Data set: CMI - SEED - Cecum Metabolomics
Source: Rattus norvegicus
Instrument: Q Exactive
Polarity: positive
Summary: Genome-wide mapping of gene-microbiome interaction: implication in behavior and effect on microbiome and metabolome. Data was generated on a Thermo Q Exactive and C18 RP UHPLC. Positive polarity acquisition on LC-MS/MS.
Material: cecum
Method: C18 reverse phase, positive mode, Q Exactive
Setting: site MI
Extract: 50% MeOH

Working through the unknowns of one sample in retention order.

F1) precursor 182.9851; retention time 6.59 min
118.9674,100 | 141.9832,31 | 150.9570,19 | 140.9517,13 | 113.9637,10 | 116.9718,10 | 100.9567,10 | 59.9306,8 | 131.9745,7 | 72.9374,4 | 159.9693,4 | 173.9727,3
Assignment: Likely inorganic or metal-containing ion.

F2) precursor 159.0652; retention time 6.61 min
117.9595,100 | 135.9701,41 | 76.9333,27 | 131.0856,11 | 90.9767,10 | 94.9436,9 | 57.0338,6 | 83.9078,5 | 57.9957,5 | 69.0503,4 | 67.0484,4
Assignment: Likely inorganic or metal-containing ion.

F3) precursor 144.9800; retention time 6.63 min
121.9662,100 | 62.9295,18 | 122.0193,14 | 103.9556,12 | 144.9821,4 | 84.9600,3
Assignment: Likely inorganic or metal-containing ion.

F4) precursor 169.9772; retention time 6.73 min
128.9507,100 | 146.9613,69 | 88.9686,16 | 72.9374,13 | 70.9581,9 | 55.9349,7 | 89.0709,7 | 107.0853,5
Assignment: Likely inorganic or metal-containing ion.

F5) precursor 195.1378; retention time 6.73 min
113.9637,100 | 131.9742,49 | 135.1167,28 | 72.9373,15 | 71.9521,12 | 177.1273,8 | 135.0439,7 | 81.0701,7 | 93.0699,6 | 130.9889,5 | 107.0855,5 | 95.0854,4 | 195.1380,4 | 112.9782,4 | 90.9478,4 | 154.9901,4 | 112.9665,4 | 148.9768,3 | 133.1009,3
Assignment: C12H19O2+; most likely C12H18O2 as [M+H]+. No structure assigned. Much of the strong signal is not assigned to this ion.

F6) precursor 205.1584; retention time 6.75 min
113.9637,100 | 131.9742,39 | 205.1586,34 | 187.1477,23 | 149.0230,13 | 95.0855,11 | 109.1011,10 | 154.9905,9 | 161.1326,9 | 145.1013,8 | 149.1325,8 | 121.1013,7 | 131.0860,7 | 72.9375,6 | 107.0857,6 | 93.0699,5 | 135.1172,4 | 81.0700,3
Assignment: The ion is C14H21O+. Much of the strong signal is not assigned to this ion.

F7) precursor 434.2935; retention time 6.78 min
273.2211,100 <C19H29O+ (C3H15NO4S lost)> | 255.2100,84 <C19H27+ (C3H17NO5S lost)> | 274.2242,59 | 256.2151,40 | 179.0375,32 <C6H11O4S+> | 196.0646,29 <C6H14NO4S+> | 147.1167,16 <C11H15+> | 161.1329,13 <C12H17+> | 415.3218,13 | 120.0117,11 <C3H6NO2S+> | 358.2409,11 <C19H36NO3S+ (C3H8O2 lost)> | 122.0264,10 <C3H8NO2S+> | 363.1896,9 | 281.8426,9 | 337.0158,8 | 89.0058,8 <C3H5OS+> | 145.1021,8 <C11H13+> | 199.8005,8 | 346.2087,7 | 120.8606,7 | 128.8925,6 | 89.0001,6 | 71.8990,6 | 89.0402,6
Assignment: C22H44NO5S+; most likely C22H43NO5S as [M+H]+. No structure assigned. Class: Carboxylic acids and derivatives. A better scan would help confirm this.
Chance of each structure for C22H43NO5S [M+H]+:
- CCCCCCCCCCCCCCCC(=O)NC(CSCC(O)CO)C(=O)O (0.45)
- CCCCCCCCCCCCCCCC(=O)NC(CSC(CO)CO)C(=O)O (0.08)
- not listed (0.47)

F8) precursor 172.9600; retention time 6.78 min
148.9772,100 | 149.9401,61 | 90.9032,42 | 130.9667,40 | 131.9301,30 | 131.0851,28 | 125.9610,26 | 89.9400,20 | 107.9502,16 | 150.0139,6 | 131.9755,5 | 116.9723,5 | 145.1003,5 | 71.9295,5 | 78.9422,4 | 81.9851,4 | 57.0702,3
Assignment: Likely inorganic or metal-containing ion.

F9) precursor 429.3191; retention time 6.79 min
429.3196,100 <C22H46NaO6+ (precursor)> | 115.0367,46 <C3H8NaO3+> | 384.8206,9 | 398.0445,7 | 134.1034,7
Assignment: Tentative composition C22H46NaO6+. A better scan would help confirm this.

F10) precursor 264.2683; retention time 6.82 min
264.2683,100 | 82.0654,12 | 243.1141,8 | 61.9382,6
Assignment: The ion is C18H34N+.

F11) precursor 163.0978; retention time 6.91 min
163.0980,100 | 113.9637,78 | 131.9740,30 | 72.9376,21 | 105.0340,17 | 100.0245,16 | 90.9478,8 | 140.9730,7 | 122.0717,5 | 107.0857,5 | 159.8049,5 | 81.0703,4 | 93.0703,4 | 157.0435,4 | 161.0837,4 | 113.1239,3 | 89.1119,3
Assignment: Tentative composition C8H11N4+. The call may need more than this one scan. Much of the strong signal is not assigned to this ion.

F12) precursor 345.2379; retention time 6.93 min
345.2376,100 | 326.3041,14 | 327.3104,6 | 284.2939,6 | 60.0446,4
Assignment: Tentative composition C17H33N2O5+. A better scan would help confirm this.

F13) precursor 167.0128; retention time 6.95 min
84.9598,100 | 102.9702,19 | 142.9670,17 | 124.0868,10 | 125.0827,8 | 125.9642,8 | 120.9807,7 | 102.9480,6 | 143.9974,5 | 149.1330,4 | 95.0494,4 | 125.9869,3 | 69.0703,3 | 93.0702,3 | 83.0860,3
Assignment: Likely inorganic or metal-containing ion.

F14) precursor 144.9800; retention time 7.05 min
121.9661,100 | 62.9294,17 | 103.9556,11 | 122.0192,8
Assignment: Likely inorganic or metal-containing ion.

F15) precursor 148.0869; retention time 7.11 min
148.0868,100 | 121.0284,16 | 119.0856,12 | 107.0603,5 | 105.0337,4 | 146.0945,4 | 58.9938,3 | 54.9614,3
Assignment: The ion is C8H10N3+. A better scan would help confirm this.
